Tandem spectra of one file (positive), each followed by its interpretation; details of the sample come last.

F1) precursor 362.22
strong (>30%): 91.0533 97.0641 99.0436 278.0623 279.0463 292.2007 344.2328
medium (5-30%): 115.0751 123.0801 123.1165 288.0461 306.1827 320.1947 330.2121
By mass alone: 123.1165 C9H15+, 123.0801 C8H11O+, 115.0751 C6H11O2+, 91.0533 C7H7+. Commonly read as 91.0533 (benzyl or tropylium), though other structures fit. RT 6.1 min.

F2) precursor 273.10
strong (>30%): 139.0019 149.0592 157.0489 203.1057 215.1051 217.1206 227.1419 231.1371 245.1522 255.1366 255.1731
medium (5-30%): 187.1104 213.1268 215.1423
Likely calcium adduct ion: CaC11H21O5+. RT 7.4 min.

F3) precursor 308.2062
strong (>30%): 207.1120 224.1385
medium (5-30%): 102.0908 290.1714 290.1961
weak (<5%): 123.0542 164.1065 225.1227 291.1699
Unknown. RT 5.9 min.

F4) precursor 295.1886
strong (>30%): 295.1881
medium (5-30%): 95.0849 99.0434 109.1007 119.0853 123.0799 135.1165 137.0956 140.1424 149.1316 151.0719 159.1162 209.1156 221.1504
By mass alone: 159.1162 C12H15+, 149.1316 C11H17+, 140.1424 C9H18N+, 135.1165 C10H15+, 119.0853 C9H11+, 109.1007 C8H13+, 95.0849 C7H11+. RT 5.0 min.

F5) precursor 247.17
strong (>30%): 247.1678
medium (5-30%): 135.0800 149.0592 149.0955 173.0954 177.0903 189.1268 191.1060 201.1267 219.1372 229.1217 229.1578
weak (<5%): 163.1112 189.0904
By mass alone: 163.1112 C11H15O+, 135.0800 C9H11O+. RT 6.4 min.

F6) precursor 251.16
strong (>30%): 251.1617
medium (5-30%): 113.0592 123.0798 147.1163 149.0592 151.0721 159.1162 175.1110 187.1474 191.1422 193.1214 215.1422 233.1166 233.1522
Unassigned. RT 5.4 min.

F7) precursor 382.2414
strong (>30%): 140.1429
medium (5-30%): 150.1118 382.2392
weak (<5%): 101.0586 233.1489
By mass alone: 150.1118 C6H16NO3+, 140.1429 C9H18N+. RT 5.0 min.

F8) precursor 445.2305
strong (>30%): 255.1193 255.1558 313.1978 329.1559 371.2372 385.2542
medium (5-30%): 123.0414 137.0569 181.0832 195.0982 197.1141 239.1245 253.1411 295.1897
No annotation. RT 6.1 min.

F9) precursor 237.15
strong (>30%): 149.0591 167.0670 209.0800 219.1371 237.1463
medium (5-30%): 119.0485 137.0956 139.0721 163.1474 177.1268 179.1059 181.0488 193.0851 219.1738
Unknown. RT 5.3 min.

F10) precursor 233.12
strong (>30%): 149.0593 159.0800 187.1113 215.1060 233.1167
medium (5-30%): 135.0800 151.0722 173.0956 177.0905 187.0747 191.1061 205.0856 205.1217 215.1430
Not annotated. RT 7.2 min.

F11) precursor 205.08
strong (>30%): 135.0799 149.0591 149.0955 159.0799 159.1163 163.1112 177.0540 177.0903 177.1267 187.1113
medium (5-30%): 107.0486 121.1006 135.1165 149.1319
No confident match or formula. RT 5.8 min.

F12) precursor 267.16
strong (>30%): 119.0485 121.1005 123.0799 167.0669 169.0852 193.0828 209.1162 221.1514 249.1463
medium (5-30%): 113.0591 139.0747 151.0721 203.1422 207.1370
By mass alone: 121.1005 C9H13+. RT 5.3 min.

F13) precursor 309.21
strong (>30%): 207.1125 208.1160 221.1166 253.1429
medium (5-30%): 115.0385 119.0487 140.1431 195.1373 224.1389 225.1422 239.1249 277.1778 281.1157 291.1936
By mass alone: 140.1431 C9H18N+. RT 7.0 min.

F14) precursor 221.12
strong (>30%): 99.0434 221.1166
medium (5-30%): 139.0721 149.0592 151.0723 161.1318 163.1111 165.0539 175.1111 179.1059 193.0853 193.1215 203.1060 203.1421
Unassigned. RT 5.4 min.

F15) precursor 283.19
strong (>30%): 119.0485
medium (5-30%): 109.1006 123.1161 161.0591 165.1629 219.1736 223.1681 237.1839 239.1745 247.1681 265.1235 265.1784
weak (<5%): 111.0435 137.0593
By mass alone: 165.1629 C12H21+, 123.1161 C9H15+, 109.1006 C8H13+. RT 6.0 min.

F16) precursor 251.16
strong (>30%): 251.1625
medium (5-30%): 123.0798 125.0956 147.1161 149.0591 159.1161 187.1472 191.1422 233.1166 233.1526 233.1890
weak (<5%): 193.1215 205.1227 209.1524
Unknown. RT 6.7 min.

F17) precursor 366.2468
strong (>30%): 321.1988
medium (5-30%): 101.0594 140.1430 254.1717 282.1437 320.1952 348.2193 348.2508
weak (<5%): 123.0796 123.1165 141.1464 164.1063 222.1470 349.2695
By mass alone: 140.1430 C9H18N+, 101.0594 C5H9O2+. RT 6.4 min.

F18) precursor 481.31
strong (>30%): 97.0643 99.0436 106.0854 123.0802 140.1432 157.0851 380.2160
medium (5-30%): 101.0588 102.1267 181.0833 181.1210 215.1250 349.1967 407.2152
By mass alone: 140.1432 C9H18N+, 123.0802 C8H11O+, 106.0854 C4H12NO2+, 102.1267 C6H16N+. RT 5.3 min.

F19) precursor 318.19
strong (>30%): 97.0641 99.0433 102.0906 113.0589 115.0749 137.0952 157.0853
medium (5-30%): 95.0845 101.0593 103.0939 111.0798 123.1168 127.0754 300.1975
By mass alone: 127.0754 C7H11O2+, 123.1168 C9H15+, 95.0845 C7H11+. RT 5.4 min.

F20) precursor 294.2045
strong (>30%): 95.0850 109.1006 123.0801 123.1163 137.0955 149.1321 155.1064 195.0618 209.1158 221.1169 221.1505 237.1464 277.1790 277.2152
By mass alone: 155.1064 C9H15O2+, 149.1321 C11H17+, 123.1163 C9H15+, 123.0801 C8H11O+, 109.1006 C8H13+, 95.0850 C7H11+. RT 6.0 min.

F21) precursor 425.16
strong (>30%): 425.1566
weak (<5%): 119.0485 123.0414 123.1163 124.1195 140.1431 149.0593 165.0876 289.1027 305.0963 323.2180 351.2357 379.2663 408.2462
By mass alone: 140.1431 C9H18N+, 123.1163 C9H15+. RT 7.1 min.

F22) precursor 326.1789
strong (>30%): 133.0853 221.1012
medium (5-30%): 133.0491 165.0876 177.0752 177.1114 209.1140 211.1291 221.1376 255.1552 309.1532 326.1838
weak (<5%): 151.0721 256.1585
Unassigned. RT 4.7 min.

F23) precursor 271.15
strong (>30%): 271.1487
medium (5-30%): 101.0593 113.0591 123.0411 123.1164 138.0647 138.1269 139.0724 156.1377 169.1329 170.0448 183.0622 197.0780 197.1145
By mass alone: 138.0647 C6H8N3O+. RT 4.9 min.

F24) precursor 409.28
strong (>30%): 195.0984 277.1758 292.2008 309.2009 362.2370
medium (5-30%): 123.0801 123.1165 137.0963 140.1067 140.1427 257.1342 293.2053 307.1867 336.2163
By mass alone: 140.1427 C9H18N+, 140.1067 C8H14NO+, 137.0963 C9H13O+, 123.1165 C9H15+, 123.0801 C8H11O+. RT 6.5 min.

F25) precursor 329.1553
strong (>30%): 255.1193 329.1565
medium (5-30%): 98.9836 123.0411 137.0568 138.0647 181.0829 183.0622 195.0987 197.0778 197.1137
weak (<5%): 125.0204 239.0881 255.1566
By mass alone: 138.0647 C6H8N3O+. RT 4.7 min.

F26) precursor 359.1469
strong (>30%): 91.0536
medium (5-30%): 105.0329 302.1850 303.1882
By mass alone: 91.0536 C7H7+. Commonly read as 91.0536 (benzyl or tropylium), though other structures fit. RT 6.3 min.

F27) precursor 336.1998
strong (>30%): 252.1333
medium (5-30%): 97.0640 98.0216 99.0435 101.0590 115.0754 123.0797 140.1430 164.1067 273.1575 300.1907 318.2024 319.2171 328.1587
By mass alone: 164.1067 C10H14NO+, 140.1430 C9H18N+, 115.0754 C6H11O2+. RT 4.6 min.

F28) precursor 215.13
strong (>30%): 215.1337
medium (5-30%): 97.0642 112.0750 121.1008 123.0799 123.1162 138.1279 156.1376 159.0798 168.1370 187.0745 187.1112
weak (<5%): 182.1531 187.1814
By mass alone: 138.1279 C9H16N+, 123.1162 C9H15+, 121.1008 C9H13+. RT 4.7 min.

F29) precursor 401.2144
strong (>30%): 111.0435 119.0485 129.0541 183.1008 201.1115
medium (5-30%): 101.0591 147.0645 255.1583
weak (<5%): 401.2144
Possibly a dimer of the ion at 201.1115. RT 6.5 min.

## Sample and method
Sample origin: Homo sapiens
Acquired on: LTQ Orbitrap Velos
Extract: MPLEx chloroform phase (lipids)
Material: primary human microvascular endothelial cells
Treatment: mock infection
Time: 48 h
Method: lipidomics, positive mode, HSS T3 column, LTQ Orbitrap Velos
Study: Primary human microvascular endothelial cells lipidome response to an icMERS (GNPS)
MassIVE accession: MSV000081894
